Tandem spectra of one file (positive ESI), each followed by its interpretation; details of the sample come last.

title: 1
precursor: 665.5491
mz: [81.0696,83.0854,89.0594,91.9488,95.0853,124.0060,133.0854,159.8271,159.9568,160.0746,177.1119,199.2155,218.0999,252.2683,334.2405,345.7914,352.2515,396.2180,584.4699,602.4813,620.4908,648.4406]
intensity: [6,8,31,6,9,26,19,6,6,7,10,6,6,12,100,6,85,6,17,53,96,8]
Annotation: Losses from the precursor: C2H7N to 620.4908. By mass alone: 95.0853 C7H11+, 89.0594 C4H9O2+, 83.0854 C6H11+, 81.0696 C6H9+. The spectrum may be mixed. RT = 254 s CE 35.

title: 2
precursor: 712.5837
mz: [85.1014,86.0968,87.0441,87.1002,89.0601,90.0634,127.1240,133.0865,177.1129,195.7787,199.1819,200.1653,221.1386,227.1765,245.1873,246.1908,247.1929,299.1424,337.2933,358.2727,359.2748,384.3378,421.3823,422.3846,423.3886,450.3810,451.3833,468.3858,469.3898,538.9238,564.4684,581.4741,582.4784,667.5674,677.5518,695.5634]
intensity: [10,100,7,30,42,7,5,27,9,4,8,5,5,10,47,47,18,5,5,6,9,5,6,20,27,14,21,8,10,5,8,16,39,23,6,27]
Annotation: By mass alone: 87.0441 C4H7O2+, 85.1014 C6H13+. The spectrum may be mixed. RT = 255 s CE 35.

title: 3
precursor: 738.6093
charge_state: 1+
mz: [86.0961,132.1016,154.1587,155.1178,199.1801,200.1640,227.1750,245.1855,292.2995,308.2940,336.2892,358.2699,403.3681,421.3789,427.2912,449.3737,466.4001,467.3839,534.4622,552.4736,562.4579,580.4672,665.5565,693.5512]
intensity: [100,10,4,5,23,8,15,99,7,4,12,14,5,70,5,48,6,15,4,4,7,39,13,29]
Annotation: Losses from the precursor: C2H7N to 693.5512. By mass alone: 155.1178 C8H15N2O+, 132.1016 C6H14NO2+, 86.0961 C5H12N+. RT = 255 s CE 35.

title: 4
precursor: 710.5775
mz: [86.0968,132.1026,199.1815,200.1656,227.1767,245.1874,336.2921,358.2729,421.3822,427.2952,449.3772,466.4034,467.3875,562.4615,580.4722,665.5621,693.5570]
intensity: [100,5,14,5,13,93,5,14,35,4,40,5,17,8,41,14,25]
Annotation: C39H76N5O6+; most likely C39H72N4O6 as [M+NH4]+. No structure assigned. This ion alone may not settle the call. (p = 0.83). RT = 256 s CE 35.
Peak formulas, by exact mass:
- 86.0968: C5H12N+
- 245.1874: C15H23N3+•
- 358.2729: C23H36NO2+

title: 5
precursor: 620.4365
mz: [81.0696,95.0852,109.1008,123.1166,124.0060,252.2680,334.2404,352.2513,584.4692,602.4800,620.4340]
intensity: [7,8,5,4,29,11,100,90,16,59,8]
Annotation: The ion is C32H62NO10+. This scan alone may not settle the call. The spectrum may be mixed. RT = 256 s CE 35.

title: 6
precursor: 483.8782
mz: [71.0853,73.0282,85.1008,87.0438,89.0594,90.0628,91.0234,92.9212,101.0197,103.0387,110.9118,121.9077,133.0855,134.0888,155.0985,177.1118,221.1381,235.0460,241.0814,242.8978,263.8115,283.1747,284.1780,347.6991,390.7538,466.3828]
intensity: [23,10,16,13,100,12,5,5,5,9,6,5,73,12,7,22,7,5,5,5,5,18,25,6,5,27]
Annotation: By mass alone: 103.0387 C4H7O3+, 89.0594 C4H9O2+, 87.0438 C4H7O2+, 85.1008 C6H13+, 73.0282 C3H5O2+, 71.0853 C5H11+. RT = 257 s CE 35.

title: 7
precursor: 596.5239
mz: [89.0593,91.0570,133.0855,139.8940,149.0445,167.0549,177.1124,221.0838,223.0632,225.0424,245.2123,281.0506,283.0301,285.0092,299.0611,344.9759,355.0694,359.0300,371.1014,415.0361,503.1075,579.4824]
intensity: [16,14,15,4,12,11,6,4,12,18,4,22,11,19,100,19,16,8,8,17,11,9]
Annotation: By mass alone: 89.0593 C4H9O2+. The spectrum may be mixed. RT = 257 s CE 35.

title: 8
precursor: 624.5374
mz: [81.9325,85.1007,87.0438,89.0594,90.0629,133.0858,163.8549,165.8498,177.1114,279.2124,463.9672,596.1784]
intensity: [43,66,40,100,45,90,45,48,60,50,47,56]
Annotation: Best ion formula, uncertain: C34H74NO8+. This scan alone may not settle the call. (p = 0.70) The spectrum may be mixed. RT = 257 s CE 35.
Candidates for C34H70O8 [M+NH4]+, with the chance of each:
- CCCCCCCCCCOCCOCCOCCOCCOCCOCCOCCOCCCCCCCCCC (0.10)
- none of these (0.90)
Peak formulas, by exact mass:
- 85.1007: C6H13+
- 87.0438: C4H7O2+

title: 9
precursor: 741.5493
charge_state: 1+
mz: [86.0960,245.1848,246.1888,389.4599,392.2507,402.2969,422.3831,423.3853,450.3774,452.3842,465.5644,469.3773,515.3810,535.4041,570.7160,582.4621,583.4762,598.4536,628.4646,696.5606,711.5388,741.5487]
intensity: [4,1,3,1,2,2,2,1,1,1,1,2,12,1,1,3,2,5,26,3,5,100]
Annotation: Losses from the precursor: CH2O to 711.5388. By mass alone: 86.0960 C5H12N+. RT = 258 s CE 35.

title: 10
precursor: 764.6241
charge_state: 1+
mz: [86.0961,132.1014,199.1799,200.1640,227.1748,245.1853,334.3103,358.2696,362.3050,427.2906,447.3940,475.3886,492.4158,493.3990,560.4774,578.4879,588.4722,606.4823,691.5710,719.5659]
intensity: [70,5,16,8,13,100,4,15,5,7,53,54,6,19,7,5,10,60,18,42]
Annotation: Losses from the precursor: C2H7N to 719.5659. By mass alone: 132.1014 C6H14NO2+, 86.0961 C5H12N+. RT = 258 s CE 35.

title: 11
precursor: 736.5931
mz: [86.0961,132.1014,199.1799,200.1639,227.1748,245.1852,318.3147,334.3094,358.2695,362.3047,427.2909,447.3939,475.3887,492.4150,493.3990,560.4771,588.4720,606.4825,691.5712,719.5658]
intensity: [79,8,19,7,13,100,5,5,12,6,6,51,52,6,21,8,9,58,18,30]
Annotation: Losses from the precursor: NH3 to 719.5658, CH3NO to 691.5712. By mass alone: 132.1014 C6H14NO2+, 86.0961 C5H12N+. RT = 259 s CE 35.

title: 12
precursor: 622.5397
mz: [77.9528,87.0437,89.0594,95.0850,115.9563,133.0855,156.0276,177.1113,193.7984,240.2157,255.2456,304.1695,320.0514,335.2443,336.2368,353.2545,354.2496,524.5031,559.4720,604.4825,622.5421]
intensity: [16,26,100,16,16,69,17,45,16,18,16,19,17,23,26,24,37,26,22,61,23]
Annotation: By mass alone: 95.0850 C7H11+, 89.0594 C4H9O2+, 87.0437 C4H7O2+. RT = 259 s CE 35.

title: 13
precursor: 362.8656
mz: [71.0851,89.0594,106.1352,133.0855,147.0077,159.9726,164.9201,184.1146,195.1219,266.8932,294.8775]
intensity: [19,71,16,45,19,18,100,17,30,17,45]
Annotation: Reads as inorganic or metal-containing ion. (p = 0.80) The spectrum may be mixed. RT = 261 s CE 35.

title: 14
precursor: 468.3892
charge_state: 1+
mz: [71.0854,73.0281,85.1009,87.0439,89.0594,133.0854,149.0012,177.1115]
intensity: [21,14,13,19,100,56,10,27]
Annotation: C24H54NO7+; most likely C24H50O7 as [M+NH4]+. No structure assigned. Class: Organooxygen compounds. (p = 0.83). RT = 262 s CE 35.
Candidates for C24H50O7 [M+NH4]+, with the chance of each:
- Hexaethylene glycol monododecyl ether, CCCCCCCCCCCCOCCOCCOCCOCCOCCOCCO (0.09)
- CCCCCCCCCCC(C)OCCOCCOCCOCCOCCOCCO (in silico) (0.05)
- CCCCCCCC(CCCC)OCCOCCOCCOCCOCCOCCO (0.04)
- none of these (0.82)
Peak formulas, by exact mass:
- 71.0854: C5H11+
- 73.0281: C3H5O2+
- 85.1009: C6H13+
- 87.0439: C4H7O2+

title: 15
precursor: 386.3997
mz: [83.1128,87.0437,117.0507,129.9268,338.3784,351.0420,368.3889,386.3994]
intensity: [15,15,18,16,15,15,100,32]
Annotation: Best ion formula, uncertain: C24H52NO2+. This scan alone may not settle the call. RT = 263 s CE 35.

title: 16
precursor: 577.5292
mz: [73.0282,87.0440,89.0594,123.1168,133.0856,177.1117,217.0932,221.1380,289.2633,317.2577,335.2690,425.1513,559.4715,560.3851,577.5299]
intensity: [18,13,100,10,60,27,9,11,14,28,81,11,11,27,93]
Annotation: By mass alone: 123.1168 C9H15+, 89.0594 C4H9O2+, 87.0440 C4H7O2+, 73.0282 C3H5O2+. The spectrum may be mixed. RT = 264 s CE 35.

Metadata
Sample origin: Homo sapiens
Instrument: Obitrap ID-X Tribrid
Material: tibial bone
Time: 219 days post-mortem
Method: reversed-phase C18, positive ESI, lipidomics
Clinical group: deceased body donor
Decomposition stage: Skeletonised
Study: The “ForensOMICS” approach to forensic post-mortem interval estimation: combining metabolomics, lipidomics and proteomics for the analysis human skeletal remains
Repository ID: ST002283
